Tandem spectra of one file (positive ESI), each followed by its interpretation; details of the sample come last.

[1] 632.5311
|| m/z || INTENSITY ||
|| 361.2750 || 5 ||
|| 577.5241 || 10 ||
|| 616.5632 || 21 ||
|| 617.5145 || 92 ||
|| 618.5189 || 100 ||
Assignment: Reads as inorganic or metal-containing ion. (p = 0.65). Retention 479 s.

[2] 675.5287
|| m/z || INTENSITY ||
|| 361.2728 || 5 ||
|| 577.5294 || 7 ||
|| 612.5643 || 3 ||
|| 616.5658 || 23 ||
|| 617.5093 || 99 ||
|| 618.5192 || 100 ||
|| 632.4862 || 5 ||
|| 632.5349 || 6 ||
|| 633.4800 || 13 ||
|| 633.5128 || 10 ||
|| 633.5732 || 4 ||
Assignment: Reads as inorganic or metal-containing ion. (p = 0.65). Retention 479 s.

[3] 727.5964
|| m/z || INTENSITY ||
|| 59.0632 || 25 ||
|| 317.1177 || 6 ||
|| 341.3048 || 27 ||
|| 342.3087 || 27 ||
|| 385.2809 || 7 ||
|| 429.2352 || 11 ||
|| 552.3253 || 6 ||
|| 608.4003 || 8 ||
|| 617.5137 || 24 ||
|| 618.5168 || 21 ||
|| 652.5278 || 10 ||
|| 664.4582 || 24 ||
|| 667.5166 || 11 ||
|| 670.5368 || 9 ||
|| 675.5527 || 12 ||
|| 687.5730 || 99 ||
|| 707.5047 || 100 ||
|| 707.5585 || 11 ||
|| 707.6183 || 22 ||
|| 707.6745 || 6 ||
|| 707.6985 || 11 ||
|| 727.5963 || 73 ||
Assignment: Ion formula probably C45H79N2O5+. Another ion of the same compound would help confirm this. Retention 480 s.

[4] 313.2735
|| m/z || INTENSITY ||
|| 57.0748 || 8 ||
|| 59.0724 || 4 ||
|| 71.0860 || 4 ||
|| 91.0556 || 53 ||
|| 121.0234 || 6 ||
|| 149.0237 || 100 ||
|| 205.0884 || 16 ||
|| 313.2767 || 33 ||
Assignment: Ion formula probably C19H37O3+. May be an in-source fragment. Retention 501 s.

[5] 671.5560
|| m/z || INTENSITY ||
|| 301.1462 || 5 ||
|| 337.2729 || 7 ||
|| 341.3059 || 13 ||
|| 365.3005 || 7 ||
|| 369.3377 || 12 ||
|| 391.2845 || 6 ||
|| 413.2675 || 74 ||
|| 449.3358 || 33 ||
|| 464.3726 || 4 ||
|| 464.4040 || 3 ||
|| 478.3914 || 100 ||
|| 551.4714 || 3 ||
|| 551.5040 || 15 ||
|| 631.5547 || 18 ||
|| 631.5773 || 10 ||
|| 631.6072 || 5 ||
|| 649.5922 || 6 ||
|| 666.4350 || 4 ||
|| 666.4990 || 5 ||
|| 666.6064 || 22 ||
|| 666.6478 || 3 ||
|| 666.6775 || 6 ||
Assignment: Ion formula probably C41H76NaO5+. Another ion of the same compound would help confirm this. Retention 513 s.

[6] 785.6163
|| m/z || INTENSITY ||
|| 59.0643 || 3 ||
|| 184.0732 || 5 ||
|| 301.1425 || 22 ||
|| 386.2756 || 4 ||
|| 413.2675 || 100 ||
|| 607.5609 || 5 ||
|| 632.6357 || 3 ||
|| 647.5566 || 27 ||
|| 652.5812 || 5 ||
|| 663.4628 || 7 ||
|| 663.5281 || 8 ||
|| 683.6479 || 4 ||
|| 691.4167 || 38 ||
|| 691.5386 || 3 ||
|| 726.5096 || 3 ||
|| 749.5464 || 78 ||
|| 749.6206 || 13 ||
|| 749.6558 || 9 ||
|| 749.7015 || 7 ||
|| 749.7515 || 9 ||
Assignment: Tentatively the lipid PC O-36:4 (C44H82NO7P, [M+NH4]+). (p = 0.58). Retention 531 s.
Assigned peaks: 652.5812 C40H79NO3P+ (C4H7NO4 lost) | 184.0732 C5H15NO4P+

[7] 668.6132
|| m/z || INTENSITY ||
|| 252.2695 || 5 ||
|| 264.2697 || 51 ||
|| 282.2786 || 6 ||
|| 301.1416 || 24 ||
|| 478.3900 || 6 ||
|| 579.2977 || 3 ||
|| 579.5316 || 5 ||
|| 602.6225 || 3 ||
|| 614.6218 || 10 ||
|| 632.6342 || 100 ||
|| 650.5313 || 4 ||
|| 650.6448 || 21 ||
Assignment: Ion formula probably C41H82NO5+. A better scan would help confirm this. Some main peaks are unassigned, so the spectrum may be mixed. Retention 533 s.

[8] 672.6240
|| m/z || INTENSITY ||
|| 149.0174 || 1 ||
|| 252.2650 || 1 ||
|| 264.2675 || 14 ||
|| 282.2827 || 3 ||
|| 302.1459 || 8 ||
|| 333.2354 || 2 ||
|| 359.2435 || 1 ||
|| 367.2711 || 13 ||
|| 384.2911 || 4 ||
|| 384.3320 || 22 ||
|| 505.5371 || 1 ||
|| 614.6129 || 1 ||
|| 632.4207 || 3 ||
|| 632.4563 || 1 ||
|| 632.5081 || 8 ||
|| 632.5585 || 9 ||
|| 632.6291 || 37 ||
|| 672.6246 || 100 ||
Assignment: Ion formula C42H83NNaO3+; adduct and structure open. A better scan would help confirm this. Retention 536 s.

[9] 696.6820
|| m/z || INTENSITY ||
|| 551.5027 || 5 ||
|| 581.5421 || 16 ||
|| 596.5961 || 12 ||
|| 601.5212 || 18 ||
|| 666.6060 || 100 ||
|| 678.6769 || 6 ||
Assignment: Reads as inorganic or metal-containing ion. (p = 0.65). Retention 543 s.

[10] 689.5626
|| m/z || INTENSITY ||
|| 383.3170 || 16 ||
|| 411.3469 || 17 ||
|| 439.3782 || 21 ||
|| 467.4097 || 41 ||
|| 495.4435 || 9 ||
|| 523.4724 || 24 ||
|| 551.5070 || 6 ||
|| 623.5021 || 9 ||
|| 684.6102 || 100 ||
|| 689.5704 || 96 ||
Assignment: Ion formula probably C41H78NaO6+. Likely class: Glycerolipids. (p = 0.50). Retention 546 s.
Assigned peaks: 689.5704 C41H78NaO6+ (precursor) | 551.5070 C35H67O4+ (C6H11NaO2 lost) | 495.4435 C31H59O4+ (C10H19NaO2 lost) | 383.3170 C23H43O4+

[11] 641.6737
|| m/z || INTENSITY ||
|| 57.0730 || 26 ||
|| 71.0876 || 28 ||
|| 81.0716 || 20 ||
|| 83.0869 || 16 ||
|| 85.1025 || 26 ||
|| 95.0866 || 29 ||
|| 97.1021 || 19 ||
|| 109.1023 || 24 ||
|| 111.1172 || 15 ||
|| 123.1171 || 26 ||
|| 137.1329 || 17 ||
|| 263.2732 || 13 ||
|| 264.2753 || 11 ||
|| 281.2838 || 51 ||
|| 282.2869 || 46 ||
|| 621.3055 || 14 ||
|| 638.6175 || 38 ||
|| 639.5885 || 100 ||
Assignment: By mass alone: 137.1329 C10H17+, 123.1171 C9H15+, 111.1172 C8H15+, 109.1023 C8H13+, 97.1021 C7H13+, 95.0866 C7H11+. Retention 552 s.

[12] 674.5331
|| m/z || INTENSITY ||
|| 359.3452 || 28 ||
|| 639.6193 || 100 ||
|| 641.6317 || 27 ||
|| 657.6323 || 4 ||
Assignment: Reads as inorganic or metal-containing ion. (p = 0.80). Retention 552 s.

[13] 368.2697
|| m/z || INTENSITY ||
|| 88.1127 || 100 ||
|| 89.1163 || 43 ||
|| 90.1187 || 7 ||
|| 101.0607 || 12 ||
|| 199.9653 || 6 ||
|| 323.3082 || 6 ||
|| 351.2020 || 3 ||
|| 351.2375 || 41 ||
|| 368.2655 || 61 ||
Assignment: By mass alone: 101.0607 C5H9O2+, 88.1127 C5H14N+. Retention 577 s.

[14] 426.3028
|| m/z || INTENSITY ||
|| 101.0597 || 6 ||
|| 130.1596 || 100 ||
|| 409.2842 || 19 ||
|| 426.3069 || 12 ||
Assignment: By mass alone: 130.1596 C8H20N+. Ranked ion formulas (unconfirmed): C24H44NO3S+ (57% of fragment height). Retention 594 s.

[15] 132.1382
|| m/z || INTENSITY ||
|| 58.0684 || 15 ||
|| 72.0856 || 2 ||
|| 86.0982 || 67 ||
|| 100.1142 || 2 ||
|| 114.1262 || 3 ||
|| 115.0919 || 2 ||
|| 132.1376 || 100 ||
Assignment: Ion formula probably C7H18NO+. The call may need more than this one scan. Retention 596 s.

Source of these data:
Species: Mus musculus
Material: retinal tissue
Method: QTOF positive mode
Sex: male
Time: 1 year old
Study: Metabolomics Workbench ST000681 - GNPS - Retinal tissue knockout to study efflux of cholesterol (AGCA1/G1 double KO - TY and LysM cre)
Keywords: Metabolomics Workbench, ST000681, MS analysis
